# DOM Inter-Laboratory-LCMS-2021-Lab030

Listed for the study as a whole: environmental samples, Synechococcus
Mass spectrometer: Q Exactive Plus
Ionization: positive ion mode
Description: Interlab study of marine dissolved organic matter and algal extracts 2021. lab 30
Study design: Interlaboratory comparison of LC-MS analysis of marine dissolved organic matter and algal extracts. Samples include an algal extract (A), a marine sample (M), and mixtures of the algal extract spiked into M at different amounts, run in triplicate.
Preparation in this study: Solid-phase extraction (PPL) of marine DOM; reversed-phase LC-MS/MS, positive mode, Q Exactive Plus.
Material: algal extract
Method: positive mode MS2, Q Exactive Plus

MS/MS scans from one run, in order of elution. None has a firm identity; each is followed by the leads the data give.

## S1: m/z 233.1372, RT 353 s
**Short (up to 8%)** 69.0695 84.9592 93.0695 95.0850 [C7H11+ (loss of C4H10O5)] 105.0692 107.0850 111.0798 119.0848 [C9H11+ (loss of C2H10O5)] 121.1005 123.0796 137.0954 [C9H13O+ (loss of C2H8O4)] 145.1004 175.1101 177.0898 187.1318 [C10H19O3+ (loss of CH2O2)] 215.1406 228.9596
**Medium (8 to 33%)** 67.0540 [C5H7+ (loss of C6H14O5)] 155.1057 [C9H15O2+ (loss of C2H6O3)] 210.9494
**Tall (over 33%)** 109.1006 [C8H13+ (loss of C3H8O5)] 173.1163 [C9H17O3+ (loss of C2H4O2)]
Interpretation: Ion C11H21O5+, likely [M+H]+ of C11H20O5; structure open.

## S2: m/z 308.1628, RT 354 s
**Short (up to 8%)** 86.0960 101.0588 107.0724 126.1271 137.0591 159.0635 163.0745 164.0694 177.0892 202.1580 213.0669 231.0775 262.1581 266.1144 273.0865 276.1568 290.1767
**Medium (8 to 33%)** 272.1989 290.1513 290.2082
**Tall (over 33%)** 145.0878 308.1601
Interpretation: Neutral losses: H2O to 290.1513. Small ions: 137.0591 C8H9O2+, 126.1271 C8H16N+, 86.0960 C5H12N+.

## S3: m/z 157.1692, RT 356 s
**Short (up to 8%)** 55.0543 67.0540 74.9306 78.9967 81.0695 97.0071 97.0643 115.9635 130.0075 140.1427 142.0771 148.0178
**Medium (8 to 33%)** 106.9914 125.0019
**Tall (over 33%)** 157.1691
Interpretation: Small ions: 140.1427 C9H18N+.

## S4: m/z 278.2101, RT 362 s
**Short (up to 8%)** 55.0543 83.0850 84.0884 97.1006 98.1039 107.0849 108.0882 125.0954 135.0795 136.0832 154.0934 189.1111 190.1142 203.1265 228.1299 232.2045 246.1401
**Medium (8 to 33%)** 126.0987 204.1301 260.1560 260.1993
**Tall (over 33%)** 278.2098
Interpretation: Ion formula probably C17H28NO2+.

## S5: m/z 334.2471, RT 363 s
**Short (up to 8%)** 79.0537 90.9760 95.0847 109.1003 119.0848 [C9H11+] 122.0595 [C7H8NO+] 125.0953 126.0153 137.0952 [C9H13O+ (loss of C10H19N3O)] 160.0743 164.1058 [C10H14NO+ (loss of C9H18N2O)] 197.1161 235.0950 284.1586 299.1824 302.1736 316.1887 316.2263
**Medium (8 to 33%)** 206.1528 [C13H20NO+ (loss of C6H12N2O)] 290.2211 [C17H28N3O+ (loss of C2H4O)]
**Tall (over 33%)** 334.2462 [C19H32N3O2+ (precursor)]
Interpretation: Ion formula probably C19H32N3O2+.

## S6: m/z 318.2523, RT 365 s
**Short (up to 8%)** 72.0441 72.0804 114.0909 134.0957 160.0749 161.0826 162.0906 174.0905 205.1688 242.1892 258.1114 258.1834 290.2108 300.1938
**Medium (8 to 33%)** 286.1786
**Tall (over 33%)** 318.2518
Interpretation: Small ions: 134.0957 C9H12N+, 114.0909 C6H12NO+, 72.0804 C4H10N+.

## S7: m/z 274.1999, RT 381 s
**Tall (over 33%)** 81.0695 [C6H9+ (loss of C8H19NO4)] 95.0850 [C7H11+ (loss of C7H17NO4)] 97.1007 [C7H13+ (loss of C7H15NO4)] 100.0388 101.0594 [C5H9O2+ (loss of C9H19NO2)] 109.1005 [C8H13+ (loss of C6H15NO4)] 121.1000 [C9H13+ (loss of C5H15NO4)] 125.0953 [C8H13O+ (loss of C6H15NO3)] 129.0540 [C6H9O3+ (loss of C8H19NO)] 144.0647 175.0140 175.1470 [C13H19+ (loss of CH9NO4)] 176.0179 179.1057 [C11H15O2+ (loss of C3H13NO2)] 188.0177 193.1579 [C13H21O+ (loss of CH7NO3)] 207.1006 216.0492 216.1219 [C10H18NO4+ (loss of C4H10)] 225.1107 232.9262 239.1627 [C14H23O3+ (loss of H2O + NH3)]
Interpretation: Ion formula probably C14H28NO4+.

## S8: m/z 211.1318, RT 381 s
**Medium (8 to 33%)** 67.0540 [C5H7+ (loss of C7H12O3)] 69.0695 [C5H9+ (loss of C7H10O3)] 91.0536 [C7H7+ (loss of C5H12O3)] 93.0693 [C7H9+ (loss of C5H10O3)] 95.0485 [C6H7O+ (loss of C6H12O2)] 95.0849 [C7H11+ (loss of C5H8O3)] 97.0642 [C6H9O+ (loss of C6H10O2)] 107.0849 [C8H11+ (loss of C4H8O3)] 109.0641 [C7H9O+ (loss of C5H10O2)] 121.1004 [C9H13+ (loss of C3H6O3)] 133.1004 [C10H13+ (loss of C2H6O3)] 151.0746 [C9H11O2+ (loss of C3H8O)] 157.1002 [C12H13+ (loss of 3 H2O)] 165.1264 [C11H17O+ (loss of CH2O2)] 175.1107 [C12H15O+ (loss of 2 H2O)] 193.1210 [C12H17O2+ (loss of H2O)] 211.1314 [C12H19O3+ (precursor)]
**Tall (over 33%)** 81.0694 [C6H9+ (loss of C6H10O3)] 105.0693 [C8H9+ (loss of C4H10O3)] 119.0848 [C9H11+ (loss of C3H8O3)] 123.1161 [C9H15+ (loss of C3H4O3)] 147.1160 [C11H15+ (loss of CH2O2 + H2O)]
Interpretation: A weak lead: FA 12:2;O2, C12H20O4, [M+H-H2O]+.

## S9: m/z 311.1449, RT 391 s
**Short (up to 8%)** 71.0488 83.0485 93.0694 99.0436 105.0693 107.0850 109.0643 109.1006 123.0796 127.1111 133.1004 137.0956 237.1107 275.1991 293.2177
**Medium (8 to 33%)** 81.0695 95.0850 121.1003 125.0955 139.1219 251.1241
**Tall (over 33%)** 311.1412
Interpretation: Neutral losses: C2H4O2 to 251.1241. Candidate ion formulas, none certain: C12H19N6O4+ (score 0.60, explains 86%). If right, neutral C12H18N6O4, [M+H]+. If C12H19N6O4+: assigned ions: 251.1241 C10H15N6O2+, 139.1219 C8H15N2+, 127.1111 C8H15O+, 125.0955 C8H13O+, 123.0796 C8H11O+, 109.1006 C8H13+, 109.0643 C7H9O+, 107.0850 C8H11+, 105.0693 C8H9+, 99.0436 C5H7O2+, 95.0850 C7H11+, 93.0694 C7H9+, 83.0485 C5H7O+, 81.0695 C6H9+, 71.0488 C4H7O+.

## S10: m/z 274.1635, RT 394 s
**Short (up to 8%)** 159.0647 [C7H11O4+ (loss of C6H13NO)] 176.0178 188.0179 216.0488 242.0668 242.1371 [C12H20NO4+ (loss of CH4O)] 274.1640 [C13H24NO5+ (precursor)]
**Medium (8 to 33%)** 71.0851 [C5H11+] 84.0439 [C4H6NO+ (loss of C9H18O4)] 98.0595 [C5H8NO+ (loss of C8H16O4)] 99.0799 [C6H11O+ (loss of C7H13NO4)] 158.0804 [C7H12NO3+ (loss of C6H12O2)] 214.1426 [C11H20NO3+ (loss of C2H4O2)]
**Tall (over 33%)** 116.0700 [C5H10NO2+ (loss of C8H14O3)] 144.0648 [C6H10NO3+ (loss of C7H14O2)] 176.0909 [C7H14NO4+ (loss of C6H10O)]
Interpretation: Likely Glu-C8:0, CCCCCCCC(=O)NC(CCC(=O)O)C(=O)O or a close isomer (C13H23NO5, [M+H]+). Likely class: Carboxylic acids and derivatives.

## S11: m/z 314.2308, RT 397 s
**Medium (8 to 33%)** 95.0484 [C6H7O+] 136.0385 215.1421 [C15H19O+ (loss of C2H13NO3)]
**Tall (over 33%)** 81.0694 [C6H9+] 84.9592 95.0849 [C7H11+] 99.0432 [C5H7O2+] 107.0852 [C8H11+] 109.0643 [C7H9O+] 123.0794 [C8H11O+ (loss of C9H21NO3)] 123.1158 [C9H15+ (loss of C8H17NO4)] 202.1423 [C10H20NO3+ (loss of C7H12O)] 233.1515 [C15H21O2+ (loss of C2H11NO2)] 237.1100 251.1633 [C15H23O3+ (loss of C2H9NO)] 261.1472 267.9275 269.1729 [C15H25O4+ (loss of C2H7N)] 279.1576 296.1215 296.1592 297.1689
Interpretation: Ion formula probably C17H32NO4+.

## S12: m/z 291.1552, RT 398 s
**Short (up to 8%)** 71.0487 [C4H7O+] 81.0695 [C6H9+] 93.0693 [C7H9+ (loss of C8H15NaO4)] 95.0485 [C6H7O+ (loss of C9H17NaO3)] 95.0849 [C7H11+ (loss of C8H13NaO4)] 99.0435 [C5H7O2+ (loss of C10H17NaO2)] 107.0847 [C8H11+ (loss of C7H13NaO4)] 109.0641 [C7H9O+ (loss of C8H15NaO3)] 109.1006 [C8H13+ (loss of C7H11NaO4)] 119.0849 [C9H11+ (loss of C6H13NaO4)] 121.1005 [C9H13+ (loss of C6H11NaO4)] 123.0797 [C8H11O+ (loss of C7H13NaO3)] 125.0954 [C8H13O+ (loss of C7H11NaO3)] 131.0853 [C10H11+ (loss of C5H13NaO4)] 135.0798 [C9H11O+ (loss of C6H13NaO3)] 145.1005 [C11H13+ (loss of C4H11NaO4)] 147.0800 [C10H11O+ (loss of C5H13NaO3)] 149.0954 [C10H13O+ (loss of C5H11NaO3)] 163.1109 [C11H15O+ (loss of C4H9NaO3)] 259.1416 273.1832
**Tall (over 33%)** 291.1547 [C15H24NaO4+ (precursor)]
Interpretation: Ion C15H24NaO4+, likely [M+Na]+ of C15H24O4; structure open.

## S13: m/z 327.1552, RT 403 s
**Short (up to 8%)** 69.0697 [C5H9+] 81.0695 [C6H9+] 85.0643 [C5H9O+] 89.0593 [C4H9O2+] 95.0847 [C7H11+] 97.0643 [C6H9O+] 99.0437 [C5H7O2+] 99.0797 [C6H11O+] 107.0851 [C8H11+] 109.0642 [C7H9O+] 109.1006 [C8H13+] 119.0849 [C9H11+] 121.1005 [C9H13+] 123.0799 [C8H11O+] 125.0956 [C8H13O+] 145.1005 [C11H13+ (loss of C4H15KO5)] 163.1111 [C11H15O+ (loss of C4H13KO4)] 177.1631 [C13H21+ (loss of C2H7KO5)] 269.2288 273.1848 291.1940
**Tall (over 33%)** 327.1552 [C15H28KO5+ (precursor)]
Interpretation: Ion C15H28KO5+, likely [M+K]+ of C15H28O5; structure open. This ion alone may not settle the call.

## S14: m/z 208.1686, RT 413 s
**Medium (8 to 33%)** 55.0543 [C4H7+ (loss of C9H15NO)] 57.0698 [C4H9+ (loss of C9H13NO)] 67.0540 [C5H7+ (loss of C8H15NO)] 69.0696 [C5H9+ (loss of C8H13NO)] 71.0852 [C5H11+ (loss of C8H11NO)] 79.0538 [C6H7+ (loss of C7H15NO)] 82.0647 [C5H8N+ (loss of C8H14O)] 83.0850 [C6H11+ (loss of C7H11NO)] 84.0803 [C5H10N+ (loss of C8H12O)] 95.0850 [C7H11+ (loss of C6H11NO)] 96.0802 [C6H10N+ (loss of C7H12O)] 121.1004 [C9H13+ (loss of C4H9NO)] 138.1270 [C9H16N+ (loss of C4H6O)] 143.9960 208.1686 [C13H22NO+ (precursor)]
**Tall (over 33%)** 81.0694 [C6H9+ (loss of C7H13NO)] 84.9592 93.0693 [C7H9+ (loss of C6H13NO)] 107.0849 [C8H11+ (loss of C5H11NO)] 110.0958 [C7H12N+ (loss of C6H10O)] 124.1114 [C8H14N+ (loss of C5H8O)] 180.1736 [C12H22N+ (loss of CO)]
Interpretation: Ion formula probably C13H22NO+.
Possible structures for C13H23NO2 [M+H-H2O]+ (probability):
0.11 12-cyanododecanoic acid, N#CCCCCCCCCCCCC(=O)O
0.89 not listed

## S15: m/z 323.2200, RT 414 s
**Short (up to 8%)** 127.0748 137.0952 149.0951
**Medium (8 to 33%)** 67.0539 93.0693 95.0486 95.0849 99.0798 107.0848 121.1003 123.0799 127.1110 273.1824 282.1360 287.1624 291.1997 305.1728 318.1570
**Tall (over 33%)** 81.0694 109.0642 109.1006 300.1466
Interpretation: Ion formula probably C19H31O4+.
